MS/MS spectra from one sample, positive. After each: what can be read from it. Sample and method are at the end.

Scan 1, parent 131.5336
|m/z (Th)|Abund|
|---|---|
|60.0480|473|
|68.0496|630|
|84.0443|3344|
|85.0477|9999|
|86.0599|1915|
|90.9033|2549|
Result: No confident match or formula. Retention time: 621 s.

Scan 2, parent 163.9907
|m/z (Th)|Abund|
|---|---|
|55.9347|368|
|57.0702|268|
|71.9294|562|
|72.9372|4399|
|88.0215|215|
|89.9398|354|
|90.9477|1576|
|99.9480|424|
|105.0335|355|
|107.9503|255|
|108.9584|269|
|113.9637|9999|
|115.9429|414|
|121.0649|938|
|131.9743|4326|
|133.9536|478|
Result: Reads as inorganic or metal-containing ion. Retention time: 696 s.

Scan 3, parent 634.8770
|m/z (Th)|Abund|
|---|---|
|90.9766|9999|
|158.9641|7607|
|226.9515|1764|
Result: Reads as salt cluster ion (C9H9O18Na10+). Retention time: 711 s.

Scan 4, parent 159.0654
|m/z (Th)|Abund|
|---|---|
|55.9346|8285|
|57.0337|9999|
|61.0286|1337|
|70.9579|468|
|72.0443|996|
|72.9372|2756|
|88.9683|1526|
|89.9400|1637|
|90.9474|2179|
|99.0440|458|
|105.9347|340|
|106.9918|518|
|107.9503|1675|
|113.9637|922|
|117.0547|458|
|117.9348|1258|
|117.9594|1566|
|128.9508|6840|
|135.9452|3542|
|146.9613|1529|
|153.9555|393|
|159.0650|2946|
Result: Peaks explained: 99.0440 C5H7O2+, 61.0286 C2H5O2+, 57.0337 C3H5O+. Ion formula probably C7H11O4+. Some main peaks are unassigned, so the spectrum may be mixed. Retention time: 1409 s.

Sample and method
Source: Mus musculus
Preparation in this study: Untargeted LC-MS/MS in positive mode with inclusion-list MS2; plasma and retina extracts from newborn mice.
This injection: method: positive mode LC-MS/MS
Data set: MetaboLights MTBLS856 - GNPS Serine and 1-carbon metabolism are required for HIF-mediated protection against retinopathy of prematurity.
Keywords: GNPS Metabolomics MetaboLights
Repository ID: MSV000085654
